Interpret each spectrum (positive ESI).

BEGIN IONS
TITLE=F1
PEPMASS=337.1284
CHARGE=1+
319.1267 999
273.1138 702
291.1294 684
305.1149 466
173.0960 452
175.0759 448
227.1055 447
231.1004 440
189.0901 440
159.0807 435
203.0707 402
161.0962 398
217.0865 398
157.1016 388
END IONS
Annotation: Neutral losses: CH2O2 + H2O to 273.1138, C6H10O5 to 175.0759, C6H8O6 to 161.0962. Fragments with one fitting formula: 161.0962 C11H13O+, 159.0807 C11H11O+, 157.1016 C12H13+. RT = 162 s

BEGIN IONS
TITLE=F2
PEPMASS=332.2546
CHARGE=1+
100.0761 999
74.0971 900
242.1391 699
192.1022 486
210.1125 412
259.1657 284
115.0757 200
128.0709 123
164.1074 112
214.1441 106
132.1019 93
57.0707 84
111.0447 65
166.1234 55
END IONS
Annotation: Fragments with one fitting formula: 132.1019 C6H14NO2+, 128.0709 C6H10NO2+, 115.0757 C6H11O2+, 111.0447 C6H7O2+, 100.0761 C5H10NO+, 74.0971 C4H12N+. Ranked ion formulas (unconfirmed): C16H34N3O4+, score 0.28. RT = 162 s

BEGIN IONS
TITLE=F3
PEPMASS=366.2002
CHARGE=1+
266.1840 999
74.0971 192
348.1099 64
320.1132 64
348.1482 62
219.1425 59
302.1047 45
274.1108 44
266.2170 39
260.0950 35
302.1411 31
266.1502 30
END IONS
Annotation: C16H29N3NaO5+; most likely C16H29N3O5 as [M+Na]+. No structure assigned. RT = 163 s.
Annotated peaks: 74.0971 = C4H12N+; 266.1840 = C12H25N3NaO2+ (C4H4O3 lost)

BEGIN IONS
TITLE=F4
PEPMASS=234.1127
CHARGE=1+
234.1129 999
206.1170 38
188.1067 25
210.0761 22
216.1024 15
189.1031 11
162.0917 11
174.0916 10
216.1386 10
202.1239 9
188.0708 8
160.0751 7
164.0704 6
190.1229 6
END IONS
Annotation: Composition C13H16NO3+; not identified further. RT = 165 s

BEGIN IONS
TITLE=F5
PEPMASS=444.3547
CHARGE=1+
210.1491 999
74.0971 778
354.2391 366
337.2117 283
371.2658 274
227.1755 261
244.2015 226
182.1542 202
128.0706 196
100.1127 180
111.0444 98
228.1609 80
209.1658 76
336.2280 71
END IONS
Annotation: Fragments with one fitting formula: 111.0444 C6H7O2+, 100.1127 C6H14N+, 74.0971 C4H12N+. RT = 165 s

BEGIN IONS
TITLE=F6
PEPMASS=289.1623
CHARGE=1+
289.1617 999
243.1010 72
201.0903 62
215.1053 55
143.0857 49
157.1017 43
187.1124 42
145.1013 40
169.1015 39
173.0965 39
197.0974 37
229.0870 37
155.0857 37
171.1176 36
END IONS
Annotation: Composition C12H26NaO6+; not identified further. This ion alone may not settle the call. RT = 169 s

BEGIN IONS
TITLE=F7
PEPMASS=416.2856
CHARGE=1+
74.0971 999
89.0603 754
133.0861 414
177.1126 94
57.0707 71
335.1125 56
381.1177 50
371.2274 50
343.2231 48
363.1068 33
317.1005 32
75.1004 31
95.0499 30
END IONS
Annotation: Ion formula probably C18H42NO9+. RT = 171 s.
Annotated peaks: 57.0707 = C4H9+; 89.0603 = C4H9O2+; 133.0861 = C6H13O3+; 177.1126 = C8H17O4+

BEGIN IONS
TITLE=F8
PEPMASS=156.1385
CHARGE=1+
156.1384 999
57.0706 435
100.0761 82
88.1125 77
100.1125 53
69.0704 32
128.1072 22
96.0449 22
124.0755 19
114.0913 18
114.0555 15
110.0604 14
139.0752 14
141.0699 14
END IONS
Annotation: C9H18NO+; most likely C9H17NO as [M+H]+. No structure assigned. RT = 173 s.
Candidates for C9H17NO [M+H]+, with the chance of each: 3-methyl-N-(2-methylpropyl)but-2-enamide, CC(C)=CC(=O)NCC(C)C 0.07; N-(2-methylpropyl)pent-4-enamide, C=CCCC(=O)NCC(C)C 0.04; something else 0.89
Annotated peaks: 57.0706 = C4H9+ (C5H9NO lost); 69.0704 = C5H9+ (C4H9NO lost); 88.1125 = C5H14N+ (C4H4O lost); 100.0761 = C5H10NO+ (C4H8 lost); 100.1125 = C6H14N+ (C3H4O lost); 114.0913 = C6H12NO+ (C3H6 lost); 128.1072 = C7H14NO+ (C2H4 lost); 156.1384 = precursor

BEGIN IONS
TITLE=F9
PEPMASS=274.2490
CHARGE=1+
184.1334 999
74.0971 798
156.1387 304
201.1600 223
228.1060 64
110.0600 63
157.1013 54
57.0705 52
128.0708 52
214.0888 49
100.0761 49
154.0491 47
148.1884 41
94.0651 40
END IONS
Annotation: Fragments with one fitting formula: 156.1387 C9H18NO+, 74.0971 C4H12N+, 57.0705 C4H9+. Ranked ion formulas (unconfirmed): C14H32N3O2+, score 0.29. RT = 173 s

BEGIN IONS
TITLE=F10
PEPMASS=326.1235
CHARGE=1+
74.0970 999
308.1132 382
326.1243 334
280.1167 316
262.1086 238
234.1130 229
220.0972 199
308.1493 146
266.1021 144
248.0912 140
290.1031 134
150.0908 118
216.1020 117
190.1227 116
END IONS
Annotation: C15H20NO7+; most likely C15H19NO7 as [M+H]+. No structure assigned. RT = 173 s.
Annotated peaks: 74.0970 = C4H12N+; 190.1227 = C12H16NO+ (C3H4O6 lost); 216.1020 = C13H14NO2+ (C2H6O5 lost); 220.0972 = C12H14NO3+ (C3H6O4 lost); 234.1130 = C13H16NO3+ (C2H4O4 lost); 262.1086 = C14H16NO4+ (CH2O2 + H2O lost); 290.1031 = C15H16NO5+ (2 H2O lost); 308.1132 = C15H18NO6+ (H2O lost); 326.1243 = precursor

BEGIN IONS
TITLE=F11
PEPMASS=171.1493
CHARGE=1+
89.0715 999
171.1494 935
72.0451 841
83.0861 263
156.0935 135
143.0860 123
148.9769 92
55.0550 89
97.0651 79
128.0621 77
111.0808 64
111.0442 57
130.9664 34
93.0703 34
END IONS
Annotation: C9H19N2O+; most likely C9H18N2O as [M+H]+. No structure assigned. RT = 175 s.
Candidates for C9H18N2O [M+H]+, with the chance of each: 3-Cyclohexyl-1,1-dimethylurea, CN(C)C(=O)NC1CCCCC1 0.23; something else 0.77
Annotated peaks: 55.0550 = C4H7+ (C5H12N2O lost); 72.0451 = C3H6NO+ (C6H13N lost); 83.0861 = C6H11+ (C3H8N2O lost); 89.0715 = C3H9N2O+ (C6H10 lost); 97.0651 = C6H9O+ (C3H10N2 lost); 111.0808 = C7H11O+ (C2H8N2 lost); 171.1494 = precursor

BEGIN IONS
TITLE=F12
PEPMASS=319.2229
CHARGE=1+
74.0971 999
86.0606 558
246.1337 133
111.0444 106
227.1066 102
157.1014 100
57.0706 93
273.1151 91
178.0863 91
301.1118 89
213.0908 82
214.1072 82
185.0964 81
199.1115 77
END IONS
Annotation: Ion formula probably C15H31N2O5+. This ion alone may not settle the call. RT = 176 s.
Annotated peaks: 57.0706 = C4H9+; 74.0971 = C4H12N+; 86.0606 = C4H8NO+; 111.0444 = C6H7O2+; 157.1014 = C12H13+ (C3H18N2O5 lost); 246.1337 = C11H20NO5+ (C4H11N lost)

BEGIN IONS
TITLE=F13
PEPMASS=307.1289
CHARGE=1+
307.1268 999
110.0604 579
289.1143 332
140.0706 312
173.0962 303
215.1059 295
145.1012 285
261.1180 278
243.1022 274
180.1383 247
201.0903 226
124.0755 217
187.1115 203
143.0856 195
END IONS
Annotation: Fragments with one fitting formula: 145.1012 C11H13+, 143.0856 C11H11+, 110.0604 C6H8NO+. RT = 178 s

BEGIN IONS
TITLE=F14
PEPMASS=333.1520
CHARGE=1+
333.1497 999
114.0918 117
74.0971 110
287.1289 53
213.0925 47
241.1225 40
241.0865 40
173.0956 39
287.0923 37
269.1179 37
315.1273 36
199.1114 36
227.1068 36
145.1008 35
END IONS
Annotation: Fragments with one fitting formula: 114.0918 C6H12NO+, 74.0971 C4H12N+. RT = 179 s

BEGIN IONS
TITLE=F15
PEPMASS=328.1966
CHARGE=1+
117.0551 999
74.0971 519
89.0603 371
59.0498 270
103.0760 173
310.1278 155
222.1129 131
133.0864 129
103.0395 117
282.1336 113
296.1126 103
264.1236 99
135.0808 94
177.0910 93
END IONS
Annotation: Composition C13H30NO8+; not identified further. A better scan would help confirm this. RT = 179 s.
Annotated peaks: 59.0498 = C3H7O+; 89.0603 = C4H9O2+; 103.0395 = C4H7O3+; 103.0760 = C5H11O2+; 117.0551 = C5H9O3+; 133.0864 = C6H13O3+ (C7H17NO5 lost); 135.0808 = C9H11O+ (C4H19NO7 lost); 177.0910 = C11H13O2+ (C2H17NO6 lost)

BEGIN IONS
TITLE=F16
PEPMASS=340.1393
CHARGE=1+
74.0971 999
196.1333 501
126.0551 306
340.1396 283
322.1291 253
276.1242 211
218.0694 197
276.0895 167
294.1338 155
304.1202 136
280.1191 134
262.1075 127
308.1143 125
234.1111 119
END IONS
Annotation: C16H22NO7+; most likely C16H21NO7 as [M+H]+. No structure assigned. RT = 180 s.
Annotated peaks: 74.0971 = C4H12N+; 126.0551 = C6H8NO2+; 196.1333 = C11H18NO2+ (C5H4O5 lost); 262.1075 = C14H16NO4+ (C2H6O3 lost); 276.1242 = C15H18NO4+ (CH2O2 + H2O lost); 280.1191 = C14H18NO5+ (C2H4O2 lost); 294.1338 = C15H20NO5+ (CH2O2 lost); 308.1143 = C15H18NO6+ (CH4O lost); 322.1291 = C16H20NO6+ (H2O lost); 340.1396 = precursor

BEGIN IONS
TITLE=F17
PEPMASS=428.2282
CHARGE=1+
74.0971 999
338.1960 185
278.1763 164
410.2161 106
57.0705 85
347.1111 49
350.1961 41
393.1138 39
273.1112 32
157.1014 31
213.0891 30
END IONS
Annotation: Ion formula probably C21H34NO8+. RT = 180 s.
Annotated peaks: 57.0705 = C4H9+; 74.0971 = C4H12N+; 278.1763 = C16H24NO3+ (C5H10O5 lost)

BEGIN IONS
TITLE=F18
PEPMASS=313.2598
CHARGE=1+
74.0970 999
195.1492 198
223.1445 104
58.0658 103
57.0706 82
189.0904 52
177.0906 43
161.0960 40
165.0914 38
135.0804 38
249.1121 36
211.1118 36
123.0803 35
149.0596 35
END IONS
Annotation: Fragments with one fitting formula: 74.0970 C4H12N+, 58.0658 C3H8N+, 57.0706 C4H9+. Ranked ion formulas (unconfirmed): C16H33N4O2+, score 0.13. RT = 181 s

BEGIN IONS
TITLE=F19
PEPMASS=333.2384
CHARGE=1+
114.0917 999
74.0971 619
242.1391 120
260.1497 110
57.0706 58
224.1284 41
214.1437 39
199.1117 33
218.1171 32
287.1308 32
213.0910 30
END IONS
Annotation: C16H33N2O5+; most likely C16H29NO5 as [M+NH4]+. No structure assigned. A better scan would help confirm this. RT = 181 s.
Annotated peaks: 57.0706 = C4H9+; 74.0971 = C4H12N+; 114.0917 = C6H12NO+; 260.1497 = C12H22NO5+ (C4H11N lost)

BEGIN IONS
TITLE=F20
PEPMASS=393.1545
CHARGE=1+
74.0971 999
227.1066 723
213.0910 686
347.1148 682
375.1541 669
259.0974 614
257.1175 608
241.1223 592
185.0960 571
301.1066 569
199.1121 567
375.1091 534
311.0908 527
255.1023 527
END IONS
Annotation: C20H25O8+; most likely C20H24O8 as [M+H]+. No structure assigned. RT = 182 s.
Annotated peaks: 185.0960 = C13H13O+; 199.1121 = C14H15O+ (C6H10O7 lost); 213.0910 = C14H13O2+ (C6H12O6 lost); 227.1066 = C15H15O2+ (C5H10O6 lost); 241.1223 = C16H17O2+ (C4H8O6 lost); 255.1023 = C16H15O3+ (C4H10O5 lost); 257.1175 = C16H17O3+ (C4H8O5 lost); 259.0974 = C15H15O4+ (C5H10O4 lost); 347.1148 = C18H19O7+ (C2H6O lost)

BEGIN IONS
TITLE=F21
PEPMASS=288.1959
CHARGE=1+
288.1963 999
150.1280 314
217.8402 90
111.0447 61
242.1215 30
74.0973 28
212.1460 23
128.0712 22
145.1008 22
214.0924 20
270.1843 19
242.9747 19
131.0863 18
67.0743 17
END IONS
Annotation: Composition C18H26NO2+; not identified further. A better scan would help confirm this. RT = 182 s.
Annotated peaks: 74.0973 = C4H12N+; 111.0447 = C6H7O2+ (C12H19N lost); 128.0712 = C6H10NO2+ (C12H16 lost); 131.0863 = C10H11+ (C8H15NO2 lost); 145.1008 = C11H13+ (C7H13NO2 lost); 150.1280 = C10H16N+ (C8H10O2 lost); 288.1963 = precursor

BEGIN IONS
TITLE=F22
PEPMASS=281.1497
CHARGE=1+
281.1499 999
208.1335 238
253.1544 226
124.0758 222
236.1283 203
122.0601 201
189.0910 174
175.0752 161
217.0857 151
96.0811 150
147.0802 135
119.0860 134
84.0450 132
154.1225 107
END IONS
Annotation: Ion formula probably C14H21N2O4+. RT = 183 s.
Annotated peaks: 84.0450 = C4H6NO+ (C10H15NO3 lost); 96.0811 = C6H10N+ (C8H11NO4 lost); 119.0860 = C9H11+ (C5H10N2O4 lost); 122.0601 = C7H8NO+ (C7H13NO3 lost); 124.0758 = C7H10NO+ (C7H11NO3 lost); 147.0802 = C10H11O+ (C4H10N2O3 lost); 154.1225 = C9H16NO+ (C5H5NO3 lost); 175.0752 = C11H11O2+ (C3H10N2O2 lost); 189.0910 = C12H13O2+ (C2H8N2O2 lost); 208.1335 = C12H18NO2+ (C2H3NO2 lost); 217.0857 = C13H13O3+ (CH8N2O lost); 236.1283 = C13H18NO3+ (CH3NO lost); 281.1499 = precursor

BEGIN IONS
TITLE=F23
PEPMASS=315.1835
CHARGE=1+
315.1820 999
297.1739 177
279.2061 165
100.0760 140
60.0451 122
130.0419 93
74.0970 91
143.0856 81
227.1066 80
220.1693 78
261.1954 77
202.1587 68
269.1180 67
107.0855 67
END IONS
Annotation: Neutral losses: H2O to 297.1739. Fragments with one fitting formula: 143.0856 C11H11+, 107.0855 C8H11+, 100.0760 C5H10NO+, 74.0970 C4H12N+, 60.0451 C2H6NO+. RT = 184 s

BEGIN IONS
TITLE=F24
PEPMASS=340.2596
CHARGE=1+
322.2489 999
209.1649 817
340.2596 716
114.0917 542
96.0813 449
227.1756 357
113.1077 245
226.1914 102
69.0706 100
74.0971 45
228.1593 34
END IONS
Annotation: Composition C18H34N3O3+; not identified further. Class: Lactams. RT = 184 s.
Annotated peaks: 69.0706 = C5H9+; 74.0971 = C4H12N+; 96.0813 = C6H10N+; 113.1077 = C6H13N2+; 114.0917 = C6H12NO+; 209.1649 = C12H21N2O+ (C6H13NO2 lost); 226.1914 = C12H24N3O+ (C6H10O2 lost); 227.1756 = C12H23N2O2+ (C6H11NO lost); 340.2596 = precursor

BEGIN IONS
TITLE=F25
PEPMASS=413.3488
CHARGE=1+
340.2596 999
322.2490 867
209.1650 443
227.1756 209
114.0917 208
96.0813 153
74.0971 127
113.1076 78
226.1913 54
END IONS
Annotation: Fragments with one fitting formula: 114.0917 C6H12NO+, 113.1076 C6H13N2+, 96.0813 C6H10N+, 74.0971 C4H12N+. RT = 184 s

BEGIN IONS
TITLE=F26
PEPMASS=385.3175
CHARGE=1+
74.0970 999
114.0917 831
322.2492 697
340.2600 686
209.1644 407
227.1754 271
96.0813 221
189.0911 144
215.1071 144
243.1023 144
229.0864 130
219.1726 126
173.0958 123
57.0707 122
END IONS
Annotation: Neutral losses: C2H7N to 340.2600. Fragments with one fitting formula: 114.0917 C6H12NO+, 96.0813 C6H10N+, 74.0970 C4H12N+. Ranked ion formulas (unconfirmed): C20H41N4O3+, score 0.20. RT = 184 s

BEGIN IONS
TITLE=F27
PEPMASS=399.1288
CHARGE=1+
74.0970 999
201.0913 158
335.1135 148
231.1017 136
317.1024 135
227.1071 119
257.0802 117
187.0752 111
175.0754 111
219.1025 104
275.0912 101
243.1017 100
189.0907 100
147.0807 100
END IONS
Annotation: C18H23O10+; most likely C18H22O10 as [M+H]+. No structure assigned. RT = 185 s

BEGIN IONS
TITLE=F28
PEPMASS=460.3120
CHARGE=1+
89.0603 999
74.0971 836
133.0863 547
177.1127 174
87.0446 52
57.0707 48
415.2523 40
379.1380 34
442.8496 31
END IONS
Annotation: Ion formula probably C20H46NO10+. RT = 187 s.
Annotated peaks: 57.0707 = C4H9+; 87.0446 = C4H7O2+; 89.0603 = C4H9O2+; 133.0863 = C6H13O3+; 177.1127 = C8H17O4+

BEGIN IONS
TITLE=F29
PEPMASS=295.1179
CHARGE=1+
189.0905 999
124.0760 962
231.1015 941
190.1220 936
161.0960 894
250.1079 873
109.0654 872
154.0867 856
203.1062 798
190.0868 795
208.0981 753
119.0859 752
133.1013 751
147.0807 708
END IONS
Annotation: C15H19O6+; most likely C15H18O6 as [M+H]+. No structure assigned. RT = 188 s.
Annotated peaks: 109.0654 = C7H9O+ (C8H10O5 lost); 119.0859 = C9H11+ (C6H8O6 lost); 133.1013 = C10H13+ (C5H6O6 lost); 147.0807 = C10H11O+ (C5H8O5 lost); 161.0960 = C11H13O+ (C4H6O5 lost); 231.1015 = C14H15O3+ (CH2O2 + H2O lost)

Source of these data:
Source given for the study: environmental samples
Instrument: Q Exactive HF
Preparation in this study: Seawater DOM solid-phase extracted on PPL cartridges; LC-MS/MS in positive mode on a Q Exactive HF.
Extract: PPL solid-phase extraction
Material: seawater dissolved organic matter
Method: LC-MS/MS positive mode, Q Exactive HF
Setting: incubation experiment E3
Dataset: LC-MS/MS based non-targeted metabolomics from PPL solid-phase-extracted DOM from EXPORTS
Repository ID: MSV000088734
